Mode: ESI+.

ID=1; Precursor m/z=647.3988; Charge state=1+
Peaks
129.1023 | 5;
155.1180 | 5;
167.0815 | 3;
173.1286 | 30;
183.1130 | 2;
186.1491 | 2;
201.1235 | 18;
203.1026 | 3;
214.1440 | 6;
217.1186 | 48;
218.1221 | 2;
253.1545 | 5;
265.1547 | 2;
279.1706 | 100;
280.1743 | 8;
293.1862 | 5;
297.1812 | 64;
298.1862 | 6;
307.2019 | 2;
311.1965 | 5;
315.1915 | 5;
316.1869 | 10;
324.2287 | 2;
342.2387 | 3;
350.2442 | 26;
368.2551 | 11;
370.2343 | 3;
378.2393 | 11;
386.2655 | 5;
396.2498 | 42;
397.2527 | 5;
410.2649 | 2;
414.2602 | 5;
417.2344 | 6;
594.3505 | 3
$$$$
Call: By mass alone: 173.1286 C8H17N2O2+, 155.1180 C8H15N2O+. Formula: undetermined. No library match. Elutes at 4.9 min.

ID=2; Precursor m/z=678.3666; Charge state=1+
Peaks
123.0805 | 1 C8H11O+;
167.0818 | 1 C8H11N2O2+;
173.1286 | 2 C8H17N2O2+;
187.1444 | 1 C9H19N2O2+;
201.1236 | 2;
202.1272 | 1;
217.1183 | 4 C9H17N2O4+;
218.1220 | 1;
219.1235 | 1;
233.0743 | 1 C6H14N2NaO6+;
240.1600 | 1 C13H22NO3+;
241.1629 | 1 C9H22N4NaO2+;
293.1860 | 3;
309.1804 | 1 C16H25N2O4+;
311.1968 | 3;
316.1873 | 1;
323.1977 | 2;
324.2002 | 3;
325.2020 | 2;
326.2058 | 2;
342.2112 | 1;
343.2124 | 2;
344.2156 | 1;
364.2601 | 1;
382.2713 | 1;
410.2649 | 2;
479.2835 | 1;
563.3043 | 1 C26H44N4NaO8+;
563.3433 | 1;
589.3226 | 1;
607.3318 | 12;
608.3339 | 2;
616.3339 | 1;
634.3402 | 2 C29H49N5NaO9+ (C2H4O lost);
660.3630 | 2;
678.3693 | 100 C31H53N5NaO10+ precursor
$$$$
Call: Likely formula C31H53N5O10 ([M+Na]+, ion C31H53N5NaO10+). Another ion of the same compound would help confirm this. Elutes at 5.0 min.

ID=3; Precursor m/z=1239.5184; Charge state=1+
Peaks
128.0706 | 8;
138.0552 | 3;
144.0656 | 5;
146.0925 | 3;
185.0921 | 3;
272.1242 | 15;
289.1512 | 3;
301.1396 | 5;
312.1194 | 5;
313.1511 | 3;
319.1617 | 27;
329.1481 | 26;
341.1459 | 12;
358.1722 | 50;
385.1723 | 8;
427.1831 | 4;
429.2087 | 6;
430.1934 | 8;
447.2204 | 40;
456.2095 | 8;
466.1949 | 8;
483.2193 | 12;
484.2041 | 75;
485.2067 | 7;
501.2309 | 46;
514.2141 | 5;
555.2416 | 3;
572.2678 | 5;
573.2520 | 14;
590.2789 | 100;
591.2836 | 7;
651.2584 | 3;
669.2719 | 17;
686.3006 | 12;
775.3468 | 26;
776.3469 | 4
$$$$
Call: By mass alone: 144.0656 C6H10NO3+, 128.0706 C6H10NO2+. Formula: undetermined. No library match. Elutes at 5.0 min.

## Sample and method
Sample origin: Streptomyces sp.
Instrument: Q Exactive
Material: culture extract
Extract: methanol
Medium: ISP-2 agar
Time: 14 days
Method: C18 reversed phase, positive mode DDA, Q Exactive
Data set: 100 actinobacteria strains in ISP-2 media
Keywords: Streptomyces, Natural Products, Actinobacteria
